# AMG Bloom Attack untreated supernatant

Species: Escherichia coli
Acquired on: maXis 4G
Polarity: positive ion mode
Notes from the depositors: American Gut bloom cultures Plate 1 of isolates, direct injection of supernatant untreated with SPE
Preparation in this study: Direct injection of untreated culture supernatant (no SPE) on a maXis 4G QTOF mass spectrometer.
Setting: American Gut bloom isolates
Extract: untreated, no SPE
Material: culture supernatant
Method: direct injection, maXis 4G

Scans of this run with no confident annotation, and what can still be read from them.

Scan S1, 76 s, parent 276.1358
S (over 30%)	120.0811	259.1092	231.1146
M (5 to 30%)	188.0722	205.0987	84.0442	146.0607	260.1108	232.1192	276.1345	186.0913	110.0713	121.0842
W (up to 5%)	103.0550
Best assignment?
Tentatively Alanyl-tryptophan, CC(N)C(=O)NC(Cc1c[nH]c2ccccc12)C(=O)O or a related isomer (C14H17N3O3, [M+H]+). Class: Carboxylic acids and derivatives. (p = 0.65).
Assigned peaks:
  84.0442 C4H6NO+
  103.0550 C8H7+
  110.0713 C5H8N3+
  120.0811 C8H10N+
  146.0607 C9H8NO+
  186.0913 C12H12NO+ (loss of C2H6N2O2)
  188.0722 C11H10NO2+ (loss of C3H8N2O)
  205.0987 C11H13N2O2+ (loss of C3H5NO)
  231.1146 C13H15N2O2+ (loss of CH3NO)
  259.1092 C14H15N2O3+ (loss of NH3)
  276.1345 C14H18N3O3+ (precursor)
Possible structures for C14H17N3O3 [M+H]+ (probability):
  0.65 Alanyl-tryptophan, CC(N)C(=O)NC(Cc1c[nH]c2ccccc12)C(=O)O
  0.04 CC(N)C(=O)NC(Cc1cc2ccccc2[nH]1)C(=O)O
  0.31 something else

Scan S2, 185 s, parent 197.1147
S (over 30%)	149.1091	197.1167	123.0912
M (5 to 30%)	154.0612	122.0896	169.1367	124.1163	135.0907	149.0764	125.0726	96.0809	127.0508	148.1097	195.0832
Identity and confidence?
Small ions: 154.0612 C6H8N3O2+.

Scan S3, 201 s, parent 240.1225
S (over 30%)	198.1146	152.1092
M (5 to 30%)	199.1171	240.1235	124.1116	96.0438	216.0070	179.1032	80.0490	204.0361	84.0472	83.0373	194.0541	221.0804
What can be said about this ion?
Tentative composition C12H18NO4+. This scan alone may not settle the call. Much of the strong signal is not assigned to this ion.

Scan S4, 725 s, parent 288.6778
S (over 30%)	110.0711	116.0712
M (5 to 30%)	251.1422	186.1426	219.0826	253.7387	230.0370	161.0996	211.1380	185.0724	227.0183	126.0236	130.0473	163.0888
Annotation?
No annotation.
